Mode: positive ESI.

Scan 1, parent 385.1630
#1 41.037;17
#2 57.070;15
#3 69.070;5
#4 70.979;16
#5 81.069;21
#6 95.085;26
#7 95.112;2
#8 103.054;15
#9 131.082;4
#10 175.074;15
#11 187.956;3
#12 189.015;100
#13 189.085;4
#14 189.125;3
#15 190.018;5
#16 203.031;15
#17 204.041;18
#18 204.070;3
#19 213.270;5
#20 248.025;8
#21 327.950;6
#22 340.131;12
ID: Ion formula probably C20H26NaO6+. Estimated probability 0.55. RT 132 s.
Assigned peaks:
- 57.070 C4H9+
- 69.070 C5H9+
- 81.069 C6H9+
- 95.085 C7H11+
- 103.054 C8H7+
- 189.015 C8H6NaO4+
- 203.031 C9H8NaO4+
- 204.041 C11H8O4+•

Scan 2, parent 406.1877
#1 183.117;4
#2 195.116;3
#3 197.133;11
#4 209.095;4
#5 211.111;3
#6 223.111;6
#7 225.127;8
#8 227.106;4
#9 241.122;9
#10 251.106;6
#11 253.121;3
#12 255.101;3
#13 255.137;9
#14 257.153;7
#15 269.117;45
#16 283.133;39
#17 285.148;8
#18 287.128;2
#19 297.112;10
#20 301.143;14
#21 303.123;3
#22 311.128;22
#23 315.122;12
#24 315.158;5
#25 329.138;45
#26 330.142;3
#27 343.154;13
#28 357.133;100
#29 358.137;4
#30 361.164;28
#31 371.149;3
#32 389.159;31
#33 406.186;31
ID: Ion formula probably C21H28NO7+. Estimated probability 0.63. RT 140 s.
Possible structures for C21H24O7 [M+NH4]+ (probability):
- 0.29 Basiliolide B, C=CC1(C)CCC2C(C)(C(=O)OC)C3C=C4C=C(OC)OC(=O)C1C42OC3=O
- 0.13 COC(=O)C1C2C3(CCC(OC(C)=O)C2(C)C(=O)O3)C2=CCC3CC21CC3=O
- 0.58 none of these
Assigned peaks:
- 183.117 C14H15+
- 197.133 C15H17+
- 209.095 C15H13O+
- 223.111 C16H15O+
- 225.127 C16H17O+
- 227.106 C15H15O2+
- 241.122 C16H17O2+
- 255.137 C17H19O2+
- 257.153 C17H21O2+
- 269.117 C17H17O3+
- 283.133 C18H19O3+
- 285.148 C18H21O3+
- 297.112 C18H17O4+
- 301.143 C18H21O4+
- 311.128 C19H19O4+ (C2H9NO3 lost)
- 315.122 C18H19O5+ (C3H9NO2 lost)
- 315.158 C19H23O4+ (C2H5NO3 lost)
- 329.138 C19H21O5+ (C2H7NO2 lost)
- 343.154 C20H23O5+ (CH5NO2 lost)
- 357.133 C20H21O6+ (CH7NO lost)
- 361.164 C20H25O6+ (CH3NO lost)
- 389.159 C21H25O7+ (NH3 lost)
- 406.186 precursor

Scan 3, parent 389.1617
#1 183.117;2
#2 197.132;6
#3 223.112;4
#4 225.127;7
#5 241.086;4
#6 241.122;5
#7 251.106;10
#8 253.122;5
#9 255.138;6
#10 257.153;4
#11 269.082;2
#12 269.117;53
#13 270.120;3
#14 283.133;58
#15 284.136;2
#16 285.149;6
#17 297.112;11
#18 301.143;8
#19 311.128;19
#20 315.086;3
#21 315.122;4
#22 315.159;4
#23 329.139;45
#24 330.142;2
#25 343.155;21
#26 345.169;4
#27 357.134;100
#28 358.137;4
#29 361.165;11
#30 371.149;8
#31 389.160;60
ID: Reads as calcium adduct ion (CaC18H27N3O4+). Estimated probability 0.80. RT 139 s.

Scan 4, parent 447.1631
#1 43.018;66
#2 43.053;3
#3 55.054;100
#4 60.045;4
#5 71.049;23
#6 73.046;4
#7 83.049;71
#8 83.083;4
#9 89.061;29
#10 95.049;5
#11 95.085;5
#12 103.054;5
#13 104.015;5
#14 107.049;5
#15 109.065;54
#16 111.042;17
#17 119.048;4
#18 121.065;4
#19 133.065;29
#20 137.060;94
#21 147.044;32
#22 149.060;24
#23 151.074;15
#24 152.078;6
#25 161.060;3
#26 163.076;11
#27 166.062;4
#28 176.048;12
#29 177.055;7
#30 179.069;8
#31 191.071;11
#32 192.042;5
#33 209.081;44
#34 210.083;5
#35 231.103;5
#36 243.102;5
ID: Ion C21H28NaO9+, likely [M+Na]+ of C21H28O9; structure open. Estimated probability 0.77. RT 128 s.
Assigned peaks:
- 43.018 C2H3O+
- 55.054 C4H7+
- 71.049 C4H7O+
- 83.049 C5H7O+
- 95.049 C6H7O+
- 95.085 C7H11+
- 103.054 C8H7+
- 107.049 C7H7O+
- 109.065 C7H9O+
- 111.042 C4H8NaO2+
- 133.065 C9H9O+
- 137.060 C8H9O2+
- 147.044 C9H7O2+
- 149.060 C9H9O2+
- 151.074 C9H11O2+
- 163.076 C10H11O2+
- 177.055 C10H9O3+
- 179.069 C10H11O3+
- 191.071 C11H11O3+
- 209.081 C11H13O4+
- 243.102 C15H15O3+

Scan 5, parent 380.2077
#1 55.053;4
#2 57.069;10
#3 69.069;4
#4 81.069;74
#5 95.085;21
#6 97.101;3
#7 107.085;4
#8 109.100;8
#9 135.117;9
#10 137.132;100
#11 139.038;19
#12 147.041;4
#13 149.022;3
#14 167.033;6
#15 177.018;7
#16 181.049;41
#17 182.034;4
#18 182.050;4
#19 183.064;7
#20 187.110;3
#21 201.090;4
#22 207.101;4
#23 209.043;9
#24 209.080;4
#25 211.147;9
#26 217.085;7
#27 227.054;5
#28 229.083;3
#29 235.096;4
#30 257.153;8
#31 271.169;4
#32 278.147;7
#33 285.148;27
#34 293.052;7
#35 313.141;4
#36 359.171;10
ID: Ion C20H30NO6+, likely [M+NH4]+ of C20H26O6; structure open. Estimated probability 0.83. RT 132 s.
Possible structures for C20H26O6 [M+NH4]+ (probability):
- 0.30 COC(=O)Cc1ccc(=O)oc1CC(=O)OCC=C(C)CCC=C(C)C
- 0.10 C=CC(C)(CCC=C(C)C)C(C(=O)O)c1oc(=O)ccc1CC(=O)OC
- 0.05 COC(=O)OC1C=CC(=O)C2(CC(=O)OC2C=C(C)CCC=C(C)C)C1
- 0.55 none of these
Assigned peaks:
- 55.053 C4H7+
- 57.069 C4H9+
- 69.069 C5H9+
- 81.069 C6H9+
- 95.085 C7H11+
- 107.085 C8H11+
- 109.100 C8H13+
- 135.117 C10H15+
- 137.132 C10H17+
- 139.038 C7H7O3+
- 167.033 C8H7O4+
- 177.018 C9H5O4+
- 181.049 C9H9O4+
- 183.064 C9H11O4+
- 201.090 C13H13O2+
- 207.101 C12H15O3+
- 209.043 C10H9O5+
- 211.147 C16H19+
- 217.085 C13H13O3+
- 227.054 C10H11O6+
- 235.096 C13H15O4+
- 257.153 C17H21O2+
- 271.169 C18H23O2+
- 285.148 C18H21O3+ (C2H9NO3 lost)

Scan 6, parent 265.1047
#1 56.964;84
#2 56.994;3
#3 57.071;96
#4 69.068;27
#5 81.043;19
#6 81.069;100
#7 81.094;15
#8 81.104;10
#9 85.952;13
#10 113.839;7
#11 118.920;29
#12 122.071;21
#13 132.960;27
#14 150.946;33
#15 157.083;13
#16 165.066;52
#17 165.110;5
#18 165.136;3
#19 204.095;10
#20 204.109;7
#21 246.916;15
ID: Ion formula probably C12H18NaO5+. A better scan would help confirm this. Much of the strong signal is not assigned to this ion. RT 126 s.

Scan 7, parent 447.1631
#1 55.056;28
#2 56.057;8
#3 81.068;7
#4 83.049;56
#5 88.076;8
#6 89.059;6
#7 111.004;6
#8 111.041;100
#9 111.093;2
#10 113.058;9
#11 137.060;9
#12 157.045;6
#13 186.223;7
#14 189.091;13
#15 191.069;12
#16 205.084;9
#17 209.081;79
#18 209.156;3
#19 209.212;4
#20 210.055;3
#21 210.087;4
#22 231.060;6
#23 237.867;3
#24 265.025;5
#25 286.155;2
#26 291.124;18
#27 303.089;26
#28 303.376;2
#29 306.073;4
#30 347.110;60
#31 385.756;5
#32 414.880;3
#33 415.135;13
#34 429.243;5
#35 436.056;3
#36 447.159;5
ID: Ion C21H28NaO9+, likely [M+Na]+ of C21H28O9; structure open. Estimated probability 0.85. RT 130 s.
Possible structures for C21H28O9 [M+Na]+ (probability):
- 0.16 CC=C(C)C(=O)OC(c1cc(OC)c2c(c1)OCO2)C(C)OC(=O)C(C)(O)C(C)O (in silico)
- 0.84 none of these
Assigned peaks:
- 83.049 C5H7O+
- 89.059 C4H9O2+
- 111.004 C3H4NaO3+
- 111.041 C4H8NaO2+
- 137.060 C8H9O2+
- 189.091 C12H13O2+
- 191.069 C11H11O3+
- 209.081 C11H13O4+
- 415.135 C20H24NaO8+ (CH4O lost)
- 447.159 precursor

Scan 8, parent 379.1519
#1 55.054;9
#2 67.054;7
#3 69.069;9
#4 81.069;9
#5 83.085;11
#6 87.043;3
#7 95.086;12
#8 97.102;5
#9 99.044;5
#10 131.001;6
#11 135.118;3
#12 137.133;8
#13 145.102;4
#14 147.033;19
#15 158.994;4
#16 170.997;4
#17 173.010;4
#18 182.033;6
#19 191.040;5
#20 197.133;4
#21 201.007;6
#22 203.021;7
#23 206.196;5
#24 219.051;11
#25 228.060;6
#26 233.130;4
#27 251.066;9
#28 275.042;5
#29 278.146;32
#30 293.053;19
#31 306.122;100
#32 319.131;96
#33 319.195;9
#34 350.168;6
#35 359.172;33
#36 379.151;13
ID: Ion formula probably C21H24NaO5+. Estimated probability 0.84. RT 130 s.
Assigned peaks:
- 55.054 C4H7+
- 67.054 C5H7+
- 69.069 C5H9+
- 81.069 C6H9+
- 83.085 C6H11+
- 95.086 C7H11+
- 99.044 C5H7O2+
- 137.133 C10H17+
- 251.066 C14H12NaO3+
- 379.151 precursor

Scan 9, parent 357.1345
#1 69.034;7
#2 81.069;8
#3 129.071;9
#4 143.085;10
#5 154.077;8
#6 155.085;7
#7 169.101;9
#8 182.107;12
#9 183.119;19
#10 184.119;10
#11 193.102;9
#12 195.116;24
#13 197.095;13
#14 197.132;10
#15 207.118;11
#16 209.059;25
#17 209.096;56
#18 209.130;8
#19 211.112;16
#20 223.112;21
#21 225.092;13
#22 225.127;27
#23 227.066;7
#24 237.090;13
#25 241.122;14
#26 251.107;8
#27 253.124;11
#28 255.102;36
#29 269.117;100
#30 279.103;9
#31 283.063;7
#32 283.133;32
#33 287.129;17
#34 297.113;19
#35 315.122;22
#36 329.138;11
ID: Reads as calcium adduct ion (CaC13H30O6Cl+). Estimated probability 0.71. RT 142 s.

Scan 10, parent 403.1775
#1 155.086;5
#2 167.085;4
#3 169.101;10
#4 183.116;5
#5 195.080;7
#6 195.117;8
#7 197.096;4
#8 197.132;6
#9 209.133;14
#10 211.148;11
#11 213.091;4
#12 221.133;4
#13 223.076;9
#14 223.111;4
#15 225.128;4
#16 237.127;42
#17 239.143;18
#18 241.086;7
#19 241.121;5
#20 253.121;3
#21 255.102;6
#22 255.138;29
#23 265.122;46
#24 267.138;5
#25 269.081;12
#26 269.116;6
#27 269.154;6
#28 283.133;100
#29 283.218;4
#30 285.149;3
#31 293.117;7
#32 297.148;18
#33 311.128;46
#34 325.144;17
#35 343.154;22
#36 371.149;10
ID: Reads as calcium adduct ion (CaC15H36O7Cl+). Estimated probability 0.69. RT 139 s.

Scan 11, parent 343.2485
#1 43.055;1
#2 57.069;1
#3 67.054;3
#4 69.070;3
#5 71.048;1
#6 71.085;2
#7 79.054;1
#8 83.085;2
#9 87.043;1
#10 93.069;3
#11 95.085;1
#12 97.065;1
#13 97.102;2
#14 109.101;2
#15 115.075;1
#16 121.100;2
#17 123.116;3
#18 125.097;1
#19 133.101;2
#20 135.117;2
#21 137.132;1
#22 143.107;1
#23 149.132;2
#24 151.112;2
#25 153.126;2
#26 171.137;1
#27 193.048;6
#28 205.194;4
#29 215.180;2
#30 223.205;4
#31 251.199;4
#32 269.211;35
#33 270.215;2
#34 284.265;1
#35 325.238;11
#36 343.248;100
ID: Ion C19H35O5+, likely [M+H]+ of C19H34O5; structure open. A better scan would help confirm this. Estimated probability 0.75. RT 128 s.
Assigned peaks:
- 67.054 C5H7+
- 69.070 C5H9+
- 71.085 C5H11+
- 83.085 C6H11+
- 93.069 C7H9+
- 97.102 C7H13+
- 109.101 C8H13+
- 121.100 C9H13+
- 123.116 C9H15+
- 133.101 C10H13+
- 135.117 C10H15+
- 149.132 C11H17+
- 151.112 C10H15O+
- 153.126 C10H17O+
- 205.194 C15H25+
- 215.180 C16H23+
- 223.205 C15H27O+
- 251.199 C16H27O2+ (C3H8O3 lost)
- 269.211 C16H29O3+ (C3H6O2 lost)
- 325.238 C19H33O4+ (H2O lost)
- 343.248 precursor

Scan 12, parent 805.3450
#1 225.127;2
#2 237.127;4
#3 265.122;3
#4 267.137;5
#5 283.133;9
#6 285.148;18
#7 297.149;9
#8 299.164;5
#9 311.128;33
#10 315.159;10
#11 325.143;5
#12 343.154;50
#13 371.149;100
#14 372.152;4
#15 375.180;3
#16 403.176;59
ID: Ion formula probably C44H53O14+. This ion alone may not settle the call. Estimated probability 0.71. RT 138 s.
Assigned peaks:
- 267.137 C18H19O2+
- 283.133 C18H19O3+
- 285.148 C18H21O3+
- 297.149 C19H21O3+
- 299.164 C19H23O3+
- 311.128 C19H19O4+
- 315.159 C19H23O4+
- 325.143 C20H21O4+
- 343.154 C20H23O5+
- 371.149 C21H23O6+
- 403.176 C22H27O7+

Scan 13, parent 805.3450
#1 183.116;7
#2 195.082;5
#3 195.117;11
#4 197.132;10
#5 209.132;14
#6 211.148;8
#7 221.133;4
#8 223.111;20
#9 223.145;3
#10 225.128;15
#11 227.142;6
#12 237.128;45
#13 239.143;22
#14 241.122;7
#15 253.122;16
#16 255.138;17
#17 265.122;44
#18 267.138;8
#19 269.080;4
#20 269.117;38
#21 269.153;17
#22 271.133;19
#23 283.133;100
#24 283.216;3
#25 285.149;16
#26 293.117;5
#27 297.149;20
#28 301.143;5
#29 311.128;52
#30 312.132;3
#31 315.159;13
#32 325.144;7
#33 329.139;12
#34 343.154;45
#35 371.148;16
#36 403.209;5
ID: Ion formula probably C44H53O14+. This ion alone may not settle the call. Estimated probability 0.69. RT 138 s.
Assigned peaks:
- 183.116 C14H15+
- 195.117 C15H15+
- 197.132 C15H17+
- 209.132 C16H17+
- 211.148 C16H19+
- 223.111 C16H15O+
- 225.128 C16H17O+
- 227.142 C16H19O+
- 237.128 C17H17O+
- 239.143 C17H19O+
- 241.122 C16H17O2+
- 253.122 C17H17O2+
- 255.138 C17H19O2+
- 265.122 C18H17O2+
- 267.138 C18H19O2+
- 269.117 C17H17O3+
- 269.153 C18H21O2+
- 271.133 C17H19O3+
- 283.133 C18H19O3+
- 285.149 C18H21O3+
- 293.117 C19H17O3+
- 297.149 C19H21O3+
- 301.143 C18H21O4+
- 311.128 C19H19O4+
- 315.159 C19H23O4+
- 325.144 C20H21O4+
- 329.139 C19H21O5+
- 343.154 C20H23O5+
- 371.148 C21H23O6+
- 403.209 C23H31O6+

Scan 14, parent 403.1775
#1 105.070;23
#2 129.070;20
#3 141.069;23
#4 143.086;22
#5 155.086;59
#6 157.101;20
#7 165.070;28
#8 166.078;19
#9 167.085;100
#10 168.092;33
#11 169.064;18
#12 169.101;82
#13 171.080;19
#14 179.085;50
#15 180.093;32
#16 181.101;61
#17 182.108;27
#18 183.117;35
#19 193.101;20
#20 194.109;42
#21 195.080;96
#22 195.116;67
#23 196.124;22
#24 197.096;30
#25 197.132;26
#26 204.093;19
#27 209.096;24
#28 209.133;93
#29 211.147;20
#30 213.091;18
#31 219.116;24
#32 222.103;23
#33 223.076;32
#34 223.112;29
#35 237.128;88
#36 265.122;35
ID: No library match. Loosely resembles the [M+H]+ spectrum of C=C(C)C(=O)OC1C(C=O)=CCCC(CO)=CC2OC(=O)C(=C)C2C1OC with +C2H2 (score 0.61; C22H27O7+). Tentative formulas, best first: C22H27O7+ (score 0.16, explains 96%). Losses from the precursor: C6H12O6 to 223.112. Small ions: 169.101 C13H13+, 157.101 C12H13+, 155.086 C12H11+, 141.069 C11H9+, 129.070 C10H9+, 105.070 C8H9+. RT 139 s.

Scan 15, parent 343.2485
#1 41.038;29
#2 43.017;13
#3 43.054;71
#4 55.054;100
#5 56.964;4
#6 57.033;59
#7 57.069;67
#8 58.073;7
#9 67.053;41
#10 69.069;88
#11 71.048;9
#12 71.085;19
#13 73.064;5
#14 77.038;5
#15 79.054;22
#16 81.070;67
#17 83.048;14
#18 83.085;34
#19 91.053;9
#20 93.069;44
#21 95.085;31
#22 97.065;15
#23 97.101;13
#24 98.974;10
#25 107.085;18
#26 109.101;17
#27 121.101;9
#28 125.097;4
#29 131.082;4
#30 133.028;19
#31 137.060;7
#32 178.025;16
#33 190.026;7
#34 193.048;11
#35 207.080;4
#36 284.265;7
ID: Ion C19H35O5+, likely [M+H]+ of C19H34O5; structure open. A better scan would help confirm this. Estimated probability 0.83. RT 126 s.
Assigned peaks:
- 41.038 C3H5+
- 43.017 C2H3O+
- 43.054 C3H7+
- 55.054 C4H7+
- 57.033 C3H5O+
- 57.069 C4H9+
- 67.053 C5H7+
- 69.069 C5H9+
- 71.048 C4H7O+
- 71.085 C5H11+
- 73.064 C4H9O+
- 77.038 C6H5+
- 79.054 C6H7+
- 81.070 C6H9+
- 83.085 C6H11+
- 91.053 C7H7+
- 93.069 C7H9+
- 95.085 C7H11+
- 97.065 C6H9O+
- 97.101 C7H13+
- 107.085 C8H11+
- 109.101 C8H13+
- 121.101 C9H13+
- 133.028 C8H5O2+
- 137.060 C8H9O2+

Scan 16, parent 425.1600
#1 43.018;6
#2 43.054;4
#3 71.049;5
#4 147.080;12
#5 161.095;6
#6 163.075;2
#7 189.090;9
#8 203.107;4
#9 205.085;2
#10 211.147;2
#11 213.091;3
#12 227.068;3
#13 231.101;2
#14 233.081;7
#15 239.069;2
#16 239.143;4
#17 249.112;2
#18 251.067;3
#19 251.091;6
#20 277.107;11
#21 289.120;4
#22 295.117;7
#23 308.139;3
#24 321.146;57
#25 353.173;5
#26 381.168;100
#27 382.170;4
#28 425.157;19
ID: Ion formula probably C22H26NaO7+. A better scan would help confirm this. Estimated probability 0.68. RT 137 s.
Assigned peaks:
- 43.018 C2H3O+
- 71.049 C4H7O+
- 147.080 C10H11O+
- 161.095 C11H13O+
- 189.090 C12H13O2+
- 203.107 C13H15O2+
- 233.081 C13H13O4+
- 239.143 C17H19O+
- 251.091 C13H15O5+
- 277.107 C15H17O5+
- 295.117 C15H19O6+
- 381.168 C21H26NaO5+ (CO2 lost)
- 425.157 precursor

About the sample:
Species: Thapsia garganica
Preparation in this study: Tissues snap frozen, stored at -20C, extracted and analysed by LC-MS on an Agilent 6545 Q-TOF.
Project: Thapsia Chemical Defense
Tags: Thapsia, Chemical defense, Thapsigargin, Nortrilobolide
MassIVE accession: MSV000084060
